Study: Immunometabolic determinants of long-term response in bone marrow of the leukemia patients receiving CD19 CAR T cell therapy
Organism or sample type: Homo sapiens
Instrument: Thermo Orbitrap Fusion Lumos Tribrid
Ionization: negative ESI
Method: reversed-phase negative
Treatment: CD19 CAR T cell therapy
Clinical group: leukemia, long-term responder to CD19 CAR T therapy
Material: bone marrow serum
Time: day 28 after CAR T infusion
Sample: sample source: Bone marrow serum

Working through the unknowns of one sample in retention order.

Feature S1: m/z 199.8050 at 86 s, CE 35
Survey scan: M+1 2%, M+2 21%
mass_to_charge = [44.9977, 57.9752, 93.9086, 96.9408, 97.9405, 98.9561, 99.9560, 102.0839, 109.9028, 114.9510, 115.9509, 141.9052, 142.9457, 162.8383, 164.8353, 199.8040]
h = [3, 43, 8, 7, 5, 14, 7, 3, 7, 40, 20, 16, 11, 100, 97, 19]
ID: Reads as inorganic or metal-containing ion. Estimated probability 0.80.

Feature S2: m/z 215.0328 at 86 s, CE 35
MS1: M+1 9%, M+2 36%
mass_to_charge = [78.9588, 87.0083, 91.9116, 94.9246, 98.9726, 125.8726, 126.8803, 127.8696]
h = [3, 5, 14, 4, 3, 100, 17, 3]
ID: Reads as inorganic or metal-containing ion. Estimated probability 0.80.

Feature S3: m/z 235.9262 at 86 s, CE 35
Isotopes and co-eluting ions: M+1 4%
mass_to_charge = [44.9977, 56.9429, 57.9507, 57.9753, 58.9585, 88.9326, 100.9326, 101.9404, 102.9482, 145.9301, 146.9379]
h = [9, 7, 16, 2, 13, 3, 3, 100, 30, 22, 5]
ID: Reads as inorganic or metal-containing ion. Estimated probability 0.80.

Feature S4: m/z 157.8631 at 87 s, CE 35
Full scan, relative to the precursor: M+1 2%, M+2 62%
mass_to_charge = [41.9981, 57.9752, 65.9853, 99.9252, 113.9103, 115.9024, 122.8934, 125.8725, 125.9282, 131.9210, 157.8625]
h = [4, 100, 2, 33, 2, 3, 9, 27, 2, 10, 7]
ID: Reads as inorganic or metal-containing ion. Estimated probability 0.80.

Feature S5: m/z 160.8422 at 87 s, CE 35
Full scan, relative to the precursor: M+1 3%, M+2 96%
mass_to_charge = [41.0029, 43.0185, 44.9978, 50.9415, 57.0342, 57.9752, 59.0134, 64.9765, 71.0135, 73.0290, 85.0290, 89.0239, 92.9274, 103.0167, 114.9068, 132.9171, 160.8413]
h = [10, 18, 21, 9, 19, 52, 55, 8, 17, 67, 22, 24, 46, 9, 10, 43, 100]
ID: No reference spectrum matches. No formula scored well.

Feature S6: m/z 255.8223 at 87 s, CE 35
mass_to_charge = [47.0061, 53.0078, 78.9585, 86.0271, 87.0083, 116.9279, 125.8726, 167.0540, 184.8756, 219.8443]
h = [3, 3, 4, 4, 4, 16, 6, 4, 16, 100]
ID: Reads as inorganic or metal-containing ion. Estimated probability 0.80.

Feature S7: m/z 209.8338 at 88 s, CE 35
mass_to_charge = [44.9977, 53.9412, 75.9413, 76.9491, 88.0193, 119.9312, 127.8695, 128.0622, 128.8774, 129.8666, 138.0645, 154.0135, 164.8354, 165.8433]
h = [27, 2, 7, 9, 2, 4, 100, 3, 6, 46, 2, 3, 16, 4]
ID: Reads as inorganic or metal-containing ion. Estimated probability 0.80.

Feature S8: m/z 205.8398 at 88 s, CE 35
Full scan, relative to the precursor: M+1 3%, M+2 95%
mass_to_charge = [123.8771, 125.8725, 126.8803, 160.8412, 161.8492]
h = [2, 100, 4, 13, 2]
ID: Reads as inorganic or metal-containing ion. Estimated probability 0.80.

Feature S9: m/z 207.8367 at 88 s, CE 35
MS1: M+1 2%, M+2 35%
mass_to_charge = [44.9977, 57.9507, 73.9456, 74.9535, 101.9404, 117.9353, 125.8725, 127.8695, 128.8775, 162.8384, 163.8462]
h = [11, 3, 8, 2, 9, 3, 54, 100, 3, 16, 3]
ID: Reads as inorganic or metal-containing ion. Estimated probability 0.80.

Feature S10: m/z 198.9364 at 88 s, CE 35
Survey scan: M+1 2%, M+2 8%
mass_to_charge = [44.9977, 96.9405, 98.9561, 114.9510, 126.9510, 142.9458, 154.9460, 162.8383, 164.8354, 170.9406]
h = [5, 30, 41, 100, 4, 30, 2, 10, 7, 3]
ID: Reads as inorganic or metal-containing ion. Estimated probability 0.80.

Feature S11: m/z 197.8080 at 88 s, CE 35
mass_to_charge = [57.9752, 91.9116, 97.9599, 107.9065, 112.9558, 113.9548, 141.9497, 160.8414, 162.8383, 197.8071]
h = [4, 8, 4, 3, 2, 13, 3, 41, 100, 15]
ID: Reads as inorganic or metal-containing ion. Estimated probability 0.80.

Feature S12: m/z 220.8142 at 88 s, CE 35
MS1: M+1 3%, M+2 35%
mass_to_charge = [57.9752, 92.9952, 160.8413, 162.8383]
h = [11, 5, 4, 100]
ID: Reads as inorganic or metal-containing ion. Estimated probability 0.80.

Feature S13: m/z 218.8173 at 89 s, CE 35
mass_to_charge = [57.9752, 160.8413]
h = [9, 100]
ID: Reads as inorganic or metal-containing ion. A better scan would help confirm this. Estimated probability 0.78.

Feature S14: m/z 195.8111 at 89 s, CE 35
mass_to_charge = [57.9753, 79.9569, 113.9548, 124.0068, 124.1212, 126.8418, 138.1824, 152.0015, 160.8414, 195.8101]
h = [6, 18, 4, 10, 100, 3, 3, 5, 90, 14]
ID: Reads as inorganic or metal-containing ion. A better scan would help confirm this. Estimated probability 0.78.

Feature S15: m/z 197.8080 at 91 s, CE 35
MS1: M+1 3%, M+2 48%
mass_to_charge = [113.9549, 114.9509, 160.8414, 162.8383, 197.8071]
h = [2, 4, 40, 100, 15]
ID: Reads as inorganic or metal-containing ion. Estimated probability 0.80.
